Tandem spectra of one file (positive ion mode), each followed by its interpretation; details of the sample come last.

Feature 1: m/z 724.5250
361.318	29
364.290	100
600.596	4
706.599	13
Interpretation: Ion formula probably C41H75NO7P+. A better scan would help confirm this. Eluted at 3363 s.

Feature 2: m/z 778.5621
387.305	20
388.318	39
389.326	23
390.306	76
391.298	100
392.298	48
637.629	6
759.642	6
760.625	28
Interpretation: Ion formula probably C45H79NO7P+. The selected precursor is its M+2 isotope peak. Eluted at 3372 s.

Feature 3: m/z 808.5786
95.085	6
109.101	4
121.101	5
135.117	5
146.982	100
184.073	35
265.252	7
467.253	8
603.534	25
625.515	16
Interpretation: Tentatively the lipid PC 36:2 (C44H84NO8P, [M+Na]+). A better scan would help confirm this. Eluted at 3376 s.
Peaks:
- 467.253 C23H41NaO6P+
- 265.252 C18H33O+
- 146.982 C2H5NaO4P+
- 135.117 C10H15+
- 121.101 C9H13+
- 109.101 C8H13+
- 95.085 C7H11+

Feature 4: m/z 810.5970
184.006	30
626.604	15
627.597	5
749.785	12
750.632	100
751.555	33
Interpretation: Ion formula probably C46H85NO8P+. Some main peaks are unassigned, so the spectrum may be mixed. Eluted at 3384 s.

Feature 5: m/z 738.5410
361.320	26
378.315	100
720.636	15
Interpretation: Composition C42H77NO7P+; not identified further. Class: Glycerophospholipids. A better scan would help confirm this. Eluted at 3389 s.
Peaks:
- 378.315 C27H40N+

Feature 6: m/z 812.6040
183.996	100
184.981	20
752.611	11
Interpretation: Ion formula probably C46H85NO8P+. The selected precursor is its M+2 isotope peak. Eluted at 3393 s.

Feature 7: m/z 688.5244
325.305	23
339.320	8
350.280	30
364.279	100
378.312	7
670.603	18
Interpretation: Composition C38H75NO7P+; not identified further. A better scan would help confirm this. Eluted at 3394 s.

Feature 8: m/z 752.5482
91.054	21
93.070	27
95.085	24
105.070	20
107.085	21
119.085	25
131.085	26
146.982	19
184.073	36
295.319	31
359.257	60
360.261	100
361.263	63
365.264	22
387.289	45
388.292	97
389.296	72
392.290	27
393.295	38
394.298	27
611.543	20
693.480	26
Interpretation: Fragments with one fitting formula: 131.085 C10H11+, 119.085 C9H11+, 107.085 C8H11+, 105.070 C8H9+, 95.085 C7H11+, 93.070 C7H9+, 91.054 C7H7+. Commonly read as 91.054 (benzyl or tropylium), though other structures fit. Eluted at 3401 s.

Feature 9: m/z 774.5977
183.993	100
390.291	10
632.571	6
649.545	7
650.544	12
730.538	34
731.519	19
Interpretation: Ion formula probably C43H85NO8P+. Eluted at 3403 s.
Peaks:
- 730.538 C40H77NO8P+ (C3H8 lost)
- 650.544 C36H77NO6P+
- 632.571 C37H79NO4P+

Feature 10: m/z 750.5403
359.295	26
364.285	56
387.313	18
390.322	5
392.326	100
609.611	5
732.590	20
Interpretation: Ion formula probably C43H77NO7P+. A better scan would help confirm this. Eluted at 3407 s.

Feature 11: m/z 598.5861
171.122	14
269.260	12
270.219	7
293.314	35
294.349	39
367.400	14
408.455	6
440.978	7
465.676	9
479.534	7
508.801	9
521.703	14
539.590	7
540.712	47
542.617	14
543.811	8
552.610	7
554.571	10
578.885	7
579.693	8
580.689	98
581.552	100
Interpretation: Reads as inorganic or metal-containing ion. Eluted at 3430 s.

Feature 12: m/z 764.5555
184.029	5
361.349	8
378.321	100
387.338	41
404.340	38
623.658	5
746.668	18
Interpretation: Composition C44H79NO7P+; not identified further. A better scan would help confirm this. Eluted at 3433 s.

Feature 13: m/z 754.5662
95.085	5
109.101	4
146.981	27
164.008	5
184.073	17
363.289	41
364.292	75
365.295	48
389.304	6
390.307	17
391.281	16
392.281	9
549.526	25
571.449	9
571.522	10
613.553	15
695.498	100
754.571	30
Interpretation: Ion formula probably C41H82NNaO7P+. This spectrum alone may not be enough to confirm it. Eluted at 3434 s.
Peaks:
- 754.571 C41H82NNaO7P+ (precursor)
- 695.498 C38H73NaO7P+ (C3H9N lost)
- 613.553 C39H74NaO3+
- 571.449 C33H64O5P+
- 549.526 C39H67N+•
- 391.281 C22H40NaO4+
- 389.304 C25H41O3+
- 363.289 C23H39O3+
- 164.008 C2H8NNaO4P+
- 146.981 C2H5NaO4P+
- 109.101 C8H13+
- 95.085 C7H11+

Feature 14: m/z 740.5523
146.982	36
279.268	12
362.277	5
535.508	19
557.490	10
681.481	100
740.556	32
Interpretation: Likely formula C40H80NO7P ([M+Na]+, ion C40H80NNaO7P+). Eluted at 3438 s.
Peaks:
- 740.556 C40H80NNaO7P+ (precursor)
- 681.481 C37H71NaO7P+ (C3H9N lost)
- 535.508 C35H67O3+
- 279.268 C19H35O+
- 146.982 C2H5NaO4P+

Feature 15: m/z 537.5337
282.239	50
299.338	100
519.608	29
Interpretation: Ion formula probably C34H69N2O2+. A better scan would help confirm this. Some main peaks are unassigned, so the spectrum may be mixed. Eluted at 3442 s.

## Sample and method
Organism or sample type: Homo sapiens
Instrument: LTQ Orbitrap Velos
Time: 24 hours
Method: lipidomics, positive mode
Treatment: MERS-CoV expressing RFP infection
Material: Calu-3 2B4 cells
Project: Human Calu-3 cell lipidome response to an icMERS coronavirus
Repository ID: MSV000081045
